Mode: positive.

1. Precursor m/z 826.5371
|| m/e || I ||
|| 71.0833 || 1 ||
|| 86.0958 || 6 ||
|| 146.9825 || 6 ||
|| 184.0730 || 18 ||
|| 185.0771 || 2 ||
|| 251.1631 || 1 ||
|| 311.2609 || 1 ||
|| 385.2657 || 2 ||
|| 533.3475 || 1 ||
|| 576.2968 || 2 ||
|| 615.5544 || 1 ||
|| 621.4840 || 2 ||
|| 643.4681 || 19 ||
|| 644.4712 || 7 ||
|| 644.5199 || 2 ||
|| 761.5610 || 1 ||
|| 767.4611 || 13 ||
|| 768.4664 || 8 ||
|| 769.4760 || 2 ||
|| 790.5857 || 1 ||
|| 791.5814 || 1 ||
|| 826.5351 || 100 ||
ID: Best ion formula, uncertain: C46H78NNaO8P+. Class: Glycerophospholipids. This scan alone may not settle the call. Confidence 0.73. RT = 9.8 min.
Peak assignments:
826.5351: precursor
769.4760: C43H71NaO8P+ (C3H7N lost)
768.4664: C43H70NaO8P+•
767.4611: C43H69NaO8P+ (C3H9N lost)
251.1631: C15H23O3+
86.0958: C5H12N+

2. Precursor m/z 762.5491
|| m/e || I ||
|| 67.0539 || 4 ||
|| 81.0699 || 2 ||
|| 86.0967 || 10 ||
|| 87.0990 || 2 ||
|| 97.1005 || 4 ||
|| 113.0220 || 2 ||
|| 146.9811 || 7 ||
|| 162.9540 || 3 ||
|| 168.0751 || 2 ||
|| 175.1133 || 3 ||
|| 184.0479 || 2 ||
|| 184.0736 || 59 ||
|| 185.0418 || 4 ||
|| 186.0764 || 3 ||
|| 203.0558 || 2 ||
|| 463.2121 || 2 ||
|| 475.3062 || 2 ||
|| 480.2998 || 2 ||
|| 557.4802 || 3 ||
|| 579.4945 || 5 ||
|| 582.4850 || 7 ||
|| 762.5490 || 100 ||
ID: Losses from the precursor: C6H12O6 to 582.4850. Low-mass fragments fit 97.1005 C7H13+, 86.0967 C5H12N+, 67.0539 C5H7+. RT = 9.8 min

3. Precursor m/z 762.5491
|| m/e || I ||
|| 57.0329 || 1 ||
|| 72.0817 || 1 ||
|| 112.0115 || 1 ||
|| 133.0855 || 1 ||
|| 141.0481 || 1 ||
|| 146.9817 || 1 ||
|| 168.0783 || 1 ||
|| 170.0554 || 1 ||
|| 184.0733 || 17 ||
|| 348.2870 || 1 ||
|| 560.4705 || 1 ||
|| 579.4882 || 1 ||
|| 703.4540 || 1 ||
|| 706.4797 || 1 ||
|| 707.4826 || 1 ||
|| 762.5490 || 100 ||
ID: Low-mass fragments fit 133.0855 C6H13O3+, 57.0329 C3H5O+. RT = 9.8 min

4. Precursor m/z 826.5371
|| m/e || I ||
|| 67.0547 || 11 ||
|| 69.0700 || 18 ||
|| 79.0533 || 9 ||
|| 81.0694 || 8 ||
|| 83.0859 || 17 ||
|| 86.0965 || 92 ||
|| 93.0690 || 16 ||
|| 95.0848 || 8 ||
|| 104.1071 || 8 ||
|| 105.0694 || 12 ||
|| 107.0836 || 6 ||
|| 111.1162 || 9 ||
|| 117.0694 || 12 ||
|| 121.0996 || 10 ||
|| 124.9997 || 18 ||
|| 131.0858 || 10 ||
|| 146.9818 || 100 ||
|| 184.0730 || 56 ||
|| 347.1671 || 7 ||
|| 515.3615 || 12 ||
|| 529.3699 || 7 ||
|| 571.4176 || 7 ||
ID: Ion C46H78NNaO8P+, likely [M+Na]+ of C46H78NO8P; structure open. Class: Glycerophospholipids. This scan alone may not settle the call. Confidence 0.84. RT = 9.8 min.
Peak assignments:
146.9818: C2H5NaO4P+
131.0858: C10H11+
117.0694: C9H9+
111.1162: C8H15+
105.0694: C8H9+
104.1071: C5H14NO+
95.0848: C7H11+
93.0690: C7H9+
86.0965: C5H12N+
83.0859: C6H11+
81.0694: C6H9+
79.0533: C6H7+
69.0700: C5H9+
67.0547: C5H7+

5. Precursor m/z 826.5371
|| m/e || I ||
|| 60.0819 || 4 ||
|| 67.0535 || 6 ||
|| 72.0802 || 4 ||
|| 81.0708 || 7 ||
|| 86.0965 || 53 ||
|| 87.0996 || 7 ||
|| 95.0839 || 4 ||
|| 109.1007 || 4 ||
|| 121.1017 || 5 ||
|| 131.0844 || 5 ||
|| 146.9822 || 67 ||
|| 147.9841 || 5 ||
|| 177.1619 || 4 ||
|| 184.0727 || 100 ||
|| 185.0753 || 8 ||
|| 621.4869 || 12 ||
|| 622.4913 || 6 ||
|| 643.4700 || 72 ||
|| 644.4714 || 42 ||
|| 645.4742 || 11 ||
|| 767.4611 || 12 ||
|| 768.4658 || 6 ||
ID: Best ion formula, uncertain: C46H78NNaO8P+. Class: Glycerophospholipids. Confidence 0.84. RT = 9.9 min.
Peak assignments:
767.4611: C43H69NaO8P+ (C3H9N lost)
621.4869: C41H65O4+
146.9822: C2H5NaO4P+
131.0844: C10H11+
121.1017: C9H13+
109.1007: C8H13+
86.0965: C5H12N+
72.0802: C4H10N+
67.0535: C5H7+

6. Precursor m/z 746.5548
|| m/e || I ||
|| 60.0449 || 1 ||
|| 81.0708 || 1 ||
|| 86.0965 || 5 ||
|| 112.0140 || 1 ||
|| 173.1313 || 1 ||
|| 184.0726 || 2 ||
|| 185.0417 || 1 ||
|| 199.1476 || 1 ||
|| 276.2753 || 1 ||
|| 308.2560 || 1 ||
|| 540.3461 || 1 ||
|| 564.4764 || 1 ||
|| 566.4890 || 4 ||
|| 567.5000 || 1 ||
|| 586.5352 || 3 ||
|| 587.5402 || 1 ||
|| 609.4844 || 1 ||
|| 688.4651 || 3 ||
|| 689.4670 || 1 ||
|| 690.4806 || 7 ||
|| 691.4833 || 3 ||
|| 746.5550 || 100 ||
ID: Losses from the precursor: C6H12O6 to 566.4890. Low-mass fragments fit 173.1313 C13H17+, 86.0965 C5H12N+, 60.0449 C2H6NO+. RT = 9.8 min

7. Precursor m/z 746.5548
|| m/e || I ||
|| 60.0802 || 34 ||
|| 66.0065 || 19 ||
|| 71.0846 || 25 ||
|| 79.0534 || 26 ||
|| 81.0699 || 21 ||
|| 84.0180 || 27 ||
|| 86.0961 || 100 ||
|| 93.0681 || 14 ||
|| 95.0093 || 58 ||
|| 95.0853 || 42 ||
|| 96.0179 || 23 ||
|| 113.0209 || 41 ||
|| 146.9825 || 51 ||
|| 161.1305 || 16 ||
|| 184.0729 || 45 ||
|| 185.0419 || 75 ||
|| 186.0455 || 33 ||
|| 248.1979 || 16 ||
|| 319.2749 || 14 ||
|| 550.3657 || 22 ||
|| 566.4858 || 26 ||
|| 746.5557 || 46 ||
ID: Low-mass fragments fit 95.0853 C7H11+, 86.0961 C5H12N+, 81.0699 C6H9+, 79.0534 C6H7+, 71.0846 C5H11+, 60.0802 C3H10N+. RT = 9.9 min

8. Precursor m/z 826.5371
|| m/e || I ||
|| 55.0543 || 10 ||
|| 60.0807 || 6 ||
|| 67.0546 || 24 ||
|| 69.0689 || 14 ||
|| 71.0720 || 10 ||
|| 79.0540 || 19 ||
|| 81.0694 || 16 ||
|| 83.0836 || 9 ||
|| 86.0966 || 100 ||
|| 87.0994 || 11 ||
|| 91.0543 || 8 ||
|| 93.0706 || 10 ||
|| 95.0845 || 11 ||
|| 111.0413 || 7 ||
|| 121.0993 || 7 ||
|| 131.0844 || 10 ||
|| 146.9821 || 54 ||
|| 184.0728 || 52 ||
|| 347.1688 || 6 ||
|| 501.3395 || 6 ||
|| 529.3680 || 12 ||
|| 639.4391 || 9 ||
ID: A weak lead: PC 40:9;O, C48H78NO9P, [M+H-H2O]+. Confidence 0.58. RT = 9.8 min.
Peak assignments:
529.3680: C36H49O3+
131.0844: C10H11+
95.0845: C7H11+
91.0543: C7H7+
86.0966: C5H12N+
81.0694: C6H9+
79.0540: C6H7+
69.0689: C5H9+
67.0546: C5H7+
60.0807: C3H10N+
55.0543: C4H7+

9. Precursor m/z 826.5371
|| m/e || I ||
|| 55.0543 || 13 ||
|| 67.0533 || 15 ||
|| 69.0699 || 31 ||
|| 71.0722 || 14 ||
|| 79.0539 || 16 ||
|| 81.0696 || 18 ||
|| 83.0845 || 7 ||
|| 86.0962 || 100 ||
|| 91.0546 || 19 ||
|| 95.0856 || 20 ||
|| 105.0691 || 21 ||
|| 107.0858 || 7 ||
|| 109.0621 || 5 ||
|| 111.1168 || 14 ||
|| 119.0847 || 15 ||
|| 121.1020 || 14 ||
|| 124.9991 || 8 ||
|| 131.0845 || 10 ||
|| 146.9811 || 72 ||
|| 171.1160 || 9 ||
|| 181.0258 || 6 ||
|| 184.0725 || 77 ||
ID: Ion C46H78NNaO8P+, likely [M+Na]+ of C46H78NO8P; structure open. Class: Glycerophospholipids. Confidence 0.77. RT = 9.9 min.
Peak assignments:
171.1160: C13H15+
146.9811: C2H5NaO4P+
131.0845: C10H11+
119.0847: C9H11+
111.1168: C8H15+
109.0621: C5H10NaO+
107.0858: C8H11+
105.0691: C8H9+
95.0856: C7H11+
91.0546: C7H7+
86.0962: C5H12N+
83.0845: C6H11+
81.0696: C6H9+
79.0539: C6H7+
69.0699: C5H9+
67.0533: C5H7+
55.0543: C4H7+

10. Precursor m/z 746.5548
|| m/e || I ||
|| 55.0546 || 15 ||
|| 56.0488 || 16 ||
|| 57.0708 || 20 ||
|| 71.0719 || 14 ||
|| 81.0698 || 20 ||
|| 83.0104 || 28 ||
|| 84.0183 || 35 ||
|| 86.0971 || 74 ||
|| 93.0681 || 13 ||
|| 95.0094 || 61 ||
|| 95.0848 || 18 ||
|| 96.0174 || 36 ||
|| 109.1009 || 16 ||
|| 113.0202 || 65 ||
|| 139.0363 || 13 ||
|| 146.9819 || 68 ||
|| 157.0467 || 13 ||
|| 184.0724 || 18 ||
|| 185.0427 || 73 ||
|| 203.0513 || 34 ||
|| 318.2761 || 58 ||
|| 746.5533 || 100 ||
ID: Likely the lipid HexCer 36:3;O2 (C42H77NO8, [M+Na]+). This scan alone may not settle the call. Confidence 0.86. RT = 9.8 min.
Peak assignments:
746.5533: precursor
318.2761: C19H37NNaO+
203.0513: C6H12NaO6+
157.0467: C5H10NaO4+
139.0363: C5H8NaO3+
113.0202: C3H6NaO3+
109.1009: C8H13+
95.0848: C7H11+
95.0094: C3H4NaO2+
86.0971: C5H12N+
83.0104: C2H4NaO2+
81.0698: C6H9+
56.0488: C3H6N+
55.0546: C4H7+

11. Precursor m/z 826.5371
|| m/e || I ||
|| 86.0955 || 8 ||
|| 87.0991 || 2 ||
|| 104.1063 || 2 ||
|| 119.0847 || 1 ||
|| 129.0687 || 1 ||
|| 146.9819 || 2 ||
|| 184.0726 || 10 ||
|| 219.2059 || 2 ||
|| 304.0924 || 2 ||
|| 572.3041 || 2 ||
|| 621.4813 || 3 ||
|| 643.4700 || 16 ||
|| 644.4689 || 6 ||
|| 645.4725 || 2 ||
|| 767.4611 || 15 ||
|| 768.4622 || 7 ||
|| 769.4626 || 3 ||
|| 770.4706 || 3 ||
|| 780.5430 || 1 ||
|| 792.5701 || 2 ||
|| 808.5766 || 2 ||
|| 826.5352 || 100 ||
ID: A weak lead: PC 38:7, C46H78NO8P, [M+Na]+. Confidence 0.68. RT = 9.8 min.
Peak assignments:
826.5352: precursor
770.4706: C42H70NNaO8P+ (C4H8 lost)
767.4611: C43H69NaO8P+ (C3H9N lost)
146.9819: C2H5NaO4P+
129.0687: C10H9+
119.0847: C9H11+
104.1063: C5H14NO+
86.0955: C5H12N+

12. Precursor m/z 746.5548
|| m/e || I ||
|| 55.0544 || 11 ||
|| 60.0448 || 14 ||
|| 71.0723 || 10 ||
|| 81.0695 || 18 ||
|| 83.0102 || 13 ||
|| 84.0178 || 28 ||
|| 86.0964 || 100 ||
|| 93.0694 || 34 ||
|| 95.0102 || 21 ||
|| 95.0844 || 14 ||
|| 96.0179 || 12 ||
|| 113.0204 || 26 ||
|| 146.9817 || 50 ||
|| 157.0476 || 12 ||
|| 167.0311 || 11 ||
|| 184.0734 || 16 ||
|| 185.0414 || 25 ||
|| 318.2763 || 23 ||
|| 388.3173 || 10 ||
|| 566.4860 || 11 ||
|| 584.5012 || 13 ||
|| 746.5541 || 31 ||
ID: Likely the lipid HexCer 36:3;O2 (C42H77NO8, [M+Na]+). This scan alone may not settle the call. Confidence 0.87. RT = 9.8 min.
Peak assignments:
746.5541: precursor
388.3173: C23H43NNaO2+
185.0414: C6H10NaO5+
167.0311: C6H8NaO4+
157.0476: C5H10NaO4+
113.0204: C3H6NaO3+
95.0844: C7H11+
95.0102: C3H4NaO2+
93.0694: C7H9+
86.0964: C5H12N+
83.0102: C2H4NaO2+
81.0695: C6H9+
60.0448: C2H6NO+
55.0544: C4H7+

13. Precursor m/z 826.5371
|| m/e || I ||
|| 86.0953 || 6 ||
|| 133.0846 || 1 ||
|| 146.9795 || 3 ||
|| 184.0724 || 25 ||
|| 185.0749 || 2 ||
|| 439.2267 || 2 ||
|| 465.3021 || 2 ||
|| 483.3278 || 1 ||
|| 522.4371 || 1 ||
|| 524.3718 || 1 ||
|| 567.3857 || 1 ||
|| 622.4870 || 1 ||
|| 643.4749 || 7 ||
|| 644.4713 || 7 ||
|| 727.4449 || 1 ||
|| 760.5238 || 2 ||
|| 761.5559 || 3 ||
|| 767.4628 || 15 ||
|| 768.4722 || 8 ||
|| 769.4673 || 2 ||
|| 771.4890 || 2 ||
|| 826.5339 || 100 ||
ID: Best ion formula, uncertain: C46H78NNaO8P+. Class: Glycerophospholipids. Confidence 0.75. RT = 9.9 min.
Peak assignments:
826.5339: precursor
767.4628: C43H69NaO8P+ (C3H9N lost)
86.0953: C5H12N+

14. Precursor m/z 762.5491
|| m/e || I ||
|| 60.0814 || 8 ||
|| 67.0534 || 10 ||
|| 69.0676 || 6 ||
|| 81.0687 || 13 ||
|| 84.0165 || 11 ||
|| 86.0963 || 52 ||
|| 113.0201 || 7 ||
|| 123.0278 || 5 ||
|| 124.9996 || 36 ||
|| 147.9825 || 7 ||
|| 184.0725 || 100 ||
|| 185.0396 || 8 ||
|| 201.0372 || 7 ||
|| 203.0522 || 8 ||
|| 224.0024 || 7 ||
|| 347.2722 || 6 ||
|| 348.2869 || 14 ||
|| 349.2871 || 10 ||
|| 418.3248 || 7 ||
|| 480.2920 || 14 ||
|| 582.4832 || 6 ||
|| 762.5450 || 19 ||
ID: Low-mass fragments fit 86.0963 C5H12N+, 81.0687 C6H9+, 67.0534 C5H7+, 60.0814 C3H10N+. RT = 9.8 min

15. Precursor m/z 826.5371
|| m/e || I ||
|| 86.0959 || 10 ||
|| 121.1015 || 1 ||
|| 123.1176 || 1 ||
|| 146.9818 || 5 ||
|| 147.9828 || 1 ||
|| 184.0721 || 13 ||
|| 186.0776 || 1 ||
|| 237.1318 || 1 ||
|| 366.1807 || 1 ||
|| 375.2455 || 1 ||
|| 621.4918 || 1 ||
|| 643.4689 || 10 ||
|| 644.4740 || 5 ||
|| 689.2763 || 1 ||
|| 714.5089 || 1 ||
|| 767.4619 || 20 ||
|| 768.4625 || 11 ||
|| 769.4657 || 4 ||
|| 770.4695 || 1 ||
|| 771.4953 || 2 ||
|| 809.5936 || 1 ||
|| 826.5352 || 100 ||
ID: A weak lead: PC 38:7, C46H78NO8P, [M+Na]+. Confidence 0.68. RT = 9.8 min.
Peak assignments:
826.5352: precursor
767.4619: C43H69NaO8P+ (C3H9N lost)
714.5089: C46H68NO5+
146.9818: C2H5NaO4P+
121.1015: C9H13+
86.0959: C5H12N+

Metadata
Source: Tunicata
Instrument: 6545 Q-TOF LC/MS
Preparation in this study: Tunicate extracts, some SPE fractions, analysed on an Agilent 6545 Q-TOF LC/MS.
Method: Agilent 6545 Q-TOF LC/MS
Material: tunicate
Study: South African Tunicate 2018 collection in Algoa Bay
Keywords: tunicate, Didemnum, lissoclinum, Proteobacteria, Natural Product, South African
